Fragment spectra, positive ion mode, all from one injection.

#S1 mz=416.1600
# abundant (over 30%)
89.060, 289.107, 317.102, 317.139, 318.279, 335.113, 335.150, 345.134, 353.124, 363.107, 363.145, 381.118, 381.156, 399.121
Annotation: By mass alone: 89.060 C4H9O2+. Possible markers: 89.060 (polyethylene glycol unit). Retention time: 4.0 min.

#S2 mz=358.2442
# abundant (over 30%)
89.060 [C4H9O2+], 103.075 [C5H11O2+], 133.086 [C6H13O3+], 147.102 [C7H15O3+], 323.112, 323.252, 341.217 [C15H33O8+ loss of NH3], 341.263, 358.240 [precursor]
# less abundant (10 to 30%)
277.107, 295.117, 305.102, 323.149, 341.122
Annotation: [M+NH4]+ of C15H32O8; a weak lead is COCCOCCOCCOCCOCCOCCOCCO or something close to it. Likely class: Organooxygen compounds. Confidence 0.51. Retention time: 4.0 min.
Structure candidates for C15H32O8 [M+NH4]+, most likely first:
  COCCOCCOCCOCCOCCOCCOCCO: 0.40
  something else: 0.60

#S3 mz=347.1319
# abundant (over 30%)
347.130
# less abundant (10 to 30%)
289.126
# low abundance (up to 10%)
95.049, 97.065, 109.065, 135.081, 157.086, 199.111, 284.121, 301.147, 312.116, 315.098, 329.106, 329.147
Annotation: By mass alone: 157.086 C8H13O3+, 135.081 C9H11O+, 109.065 C7H9O+, 97.065 C6H9O+, 95.049 C6H7O+. Retention time: 3.9 min.

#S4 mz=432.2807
# abundant (over 30%)
89.060 [C4H9O2+], 133.086 [C6H13O3+]
# less abundant (10 to 30%)
177.112 [C8H17O4+], 415.254 [C18H39O10+ loss of NH3]
# low abundance (up to 10%)
87.044 [C4H7O2+]
Annotation: Likely Nonaethylene glycol, OCCOCCOCCOCCOCCOCCOCCOCCOCCO (C18H38O10, [M+NH4]+). Likely class: Organooxygen compounds. Confidence 0.88. Retention time: 3.8 min.
Structure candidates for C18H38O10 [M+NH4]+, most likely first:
  Nonaethylene glycol, OCCOCCOCCOCCOCCOCCOCCOCCOCCO: 0.88
  something else: 0.12

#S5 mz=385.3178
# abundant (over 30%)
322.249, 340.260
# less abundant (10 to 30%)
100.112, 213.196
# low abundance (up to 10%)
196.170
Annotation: Losses from the precursor: C2H7N to 340.260. By mass alone: 100.112 C6H14N+. Formula candidates: C20H41N4O3+ (64% of fragment height). Retention time: 4.0 min.

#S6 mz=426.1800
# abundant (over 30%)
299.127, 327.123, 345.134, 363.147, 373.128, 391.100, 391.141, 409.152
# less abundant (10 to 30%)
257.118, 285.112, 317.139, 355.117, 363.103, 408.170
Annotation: Losses from the precursor: NH3 to 409.152, H2O to 408.170. Retention time: 4.0 min.

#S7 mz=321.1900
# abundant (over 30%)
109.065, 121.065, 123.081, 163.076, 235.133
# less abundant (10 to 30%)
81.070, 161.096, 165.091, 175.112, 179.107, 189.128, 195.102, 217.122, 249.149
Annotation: By mass alone: 123.081 C8H11O+, 121.065 C8H9O+, 109.065 C7H9O+, 81.070 C6H9+. Formula candidates: C15H29O7+ (81% of fragment height). Retention time: 4.0 min.

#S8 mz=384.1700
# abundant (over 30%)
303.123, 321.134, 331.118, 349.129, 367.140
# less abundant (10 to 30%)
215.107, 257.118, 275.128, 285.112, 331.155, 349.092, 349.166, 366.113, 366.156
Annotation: Not annotated. Retention time: 3.9 min.

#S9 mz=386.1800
# abundant (over 30%)
237.170, 277.107 [C15H17O5+], 287.092 [C16H15O5+ loss of C2H13NO3], 287.128 [C17H19O4+ loss of CH9NO4], 305.102 [C16H17O6+ loss of C2H11NO2], 305.139 [C17H21O5+ loss of CH7NO3], 315.123 [C18H19O5+ loss of H9NO3], 323.113 [C16H19O7+ loss of C2H9NO], 333.096, 333.134 [C18H21O6+ loss of 2 H2O + NH3], 351.108, 351.145 [C18H23O7+ loss of H2O + NH3], 369.118, 369.155 [C18H25O8+ loss of NH3]
Annotation: Ion C18H28NO8+, likely [M+NH4]+ of C18H24O8; structure open. Confidence 0.98. Retention time: 3.8 min.

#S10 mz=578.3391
# abundant (over 30%)
89.060 [C4H9O2+], 133.086 [C6H13O3+], 415.254 [C18H39O10+]
# less abundant (10 to 30%)
177.112 [C8H17O4+]
# low abundance (up to 10%)
87.044 [C4H7O2+], 221.138 [C10H21O5+]
Annotation: Tentative composition C24H52NO14+. Likely class: Organooxygen compounds. Confidence 0.85. Retention time: 4.0 min.

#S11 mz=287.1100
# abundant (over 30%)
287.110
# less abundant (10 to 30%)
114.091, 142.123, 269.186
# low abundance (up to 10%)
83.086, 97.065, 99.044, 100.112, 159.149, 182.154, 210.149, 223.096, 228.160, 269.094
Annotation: Tentative composition C11H20NaO7+. This ion alone may not settle the call. Retention time: 3.8 min.

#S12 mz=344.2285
# abundant (over 30%)
87.044 [C4H7O2+]
# less abundant (10 to 30%)
175.097 [C8H15O4+], 344.224
# low abundance (up to 10%)
89.060 [C4H9O2+], 131.070 [C6H11O3+], 263.150 [C12H23O6+ loss of C2H11NO2], 291.123, 309.098, 309.134, 327.144
Annotation: [M+NH4]+ of C14H30O8; best candidate, uncertain: heptaethylene glycol, OCCOCCOCCOCCOCCOCCOCCO. Confidence 0.69. Retention time: 4.0 min.
Structure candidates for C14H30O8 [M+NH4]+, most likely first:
  heptaethylene glycol, OCCOCCOCCOCCOCCOCCOCCO: 0.69
  something else: 0.31

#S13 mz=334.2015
# abundant (over 30%)
334.202 [precursor]
# less abundant (10 to 30%)
316.191 [C19H26NO3+ loss of H2O]
# low abundance (up to 10%)
174.092 [C11H12NO+], 176.143 [C12H18N+], 221.093, 235.097 [C13H15O4+ loss of C6H13N], 239.091, 253.106, 271.118, 281.102, 299.112, 316.125, 316.158, 317.152
Annotation: Ion C19H28NO4+, likely [M+H]+ of C19H27NO4; structure open. Confidence 0.79. Retention time: 4.0 min.

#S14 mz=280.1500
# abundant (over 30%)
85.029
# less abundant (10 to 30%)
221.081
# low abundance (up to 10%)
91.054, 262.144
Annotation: By mass alone: 85.029 C4H5O2+. Formula candidates: C10H22N3O6+ (53% of fragment height). Retention time: 3.8 min.

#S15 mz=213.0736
# abundant (over 30%)
109.065 [C7H9O+], 213.074 [precursor]
# less abundant (10 to 30%)
93.070 [C7H9+], 107.086, 135.081, 149.096, 153.091, 177.091, 195.102
# low abundance (up to 10%)
81.070 [C6H9+], 121.065 [C8H9O+ loss of H5NaO4], 121.101, 123.117, 151.112
Annotation: Ion C8H14NaO5+, likely [M+Na]+ of C8H14O5; structure open. Confidence 0.79. Retention time: 3.8 min.

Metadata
Source given for the study: environmental samples
Mass spectrometer: Q Exactive
Preparation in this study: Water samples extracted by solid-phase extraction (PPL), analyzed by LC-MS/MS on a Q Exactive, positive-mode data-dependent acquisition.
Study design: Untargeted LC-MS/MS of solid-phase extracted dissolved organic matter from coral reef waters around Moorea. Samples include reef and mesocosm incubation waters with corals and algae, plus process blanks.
Setting: coral reef, Moorea
Extract: solid-phase extraction (PPL)
Material: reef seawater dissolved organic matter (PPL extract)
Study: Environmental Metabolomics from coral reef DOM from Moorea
